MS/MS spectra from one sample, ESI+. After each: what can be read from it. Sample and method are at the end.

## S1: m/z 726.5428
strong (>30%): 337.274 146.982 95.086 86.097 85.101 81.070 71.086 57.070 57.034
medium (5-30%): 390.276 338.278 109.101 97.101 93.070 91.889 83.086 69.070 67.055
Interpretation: Low-mass fragments fit 109.101 C8H13+, 97.101 C7H13+, 95.086 C7H11+, 93.070 C7H9+, 86.097 C5H12N+, 85.101 C6H13+, 83.086 C6H11+, 81.070 C6H9+, 71.086 C5H11+, 69.070 C5H9+, 67.055 C5H7+, 57.070 C4H9+, 57.034 C3H5O+. Formula: undetermined. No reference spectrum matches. RT = 496 s

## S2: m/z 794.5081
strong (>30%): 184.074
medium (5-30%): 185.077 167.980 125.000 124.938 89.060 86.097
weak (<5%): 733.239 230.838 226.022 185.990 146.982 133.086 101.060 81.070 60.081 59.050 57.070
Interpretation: Low-mass fragments fit 89.060 C4H9O2+, 86.097 C5H12N+. Formula: undetermined. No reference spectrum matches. RT = 438 s

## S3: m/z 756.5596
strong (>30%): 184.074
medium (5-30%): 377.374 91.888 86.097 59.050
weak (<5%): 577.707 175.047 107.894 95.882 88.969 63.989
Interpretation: Low-mass fragments fit 86.097 C5H12N+, 59.050 C3H7O+. Formula: undetermined. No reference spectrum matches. RT = 460 s

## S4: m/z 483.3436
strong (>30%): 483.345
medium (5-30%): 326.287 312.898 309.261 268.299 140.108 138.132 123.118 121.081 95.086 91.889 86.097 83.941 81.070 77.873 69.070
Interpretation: Best ion formula, uncertain: C26H47N2O6+. The call may need more than this one scan. RT = 457 s

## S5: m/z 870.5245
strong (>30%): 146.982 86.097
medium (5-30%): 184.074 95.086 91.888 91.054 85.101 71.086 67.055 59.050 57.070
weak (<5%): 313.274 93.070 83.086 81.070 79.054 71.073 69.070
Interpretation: Low-mass fragments fit 95.086 C7H11+, 91.054 C7H7+, 86.097 C5H12N+, 85.101 C6H13+, 71.086 C5H11+, 67.055 C5H7+, 59.050 C3H7O+, 57.070 C4H9+. Formula: undetermined. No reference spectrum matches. RT = 428 s

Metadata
Source: Homo sapiens
MS platform: Q Exactive
Study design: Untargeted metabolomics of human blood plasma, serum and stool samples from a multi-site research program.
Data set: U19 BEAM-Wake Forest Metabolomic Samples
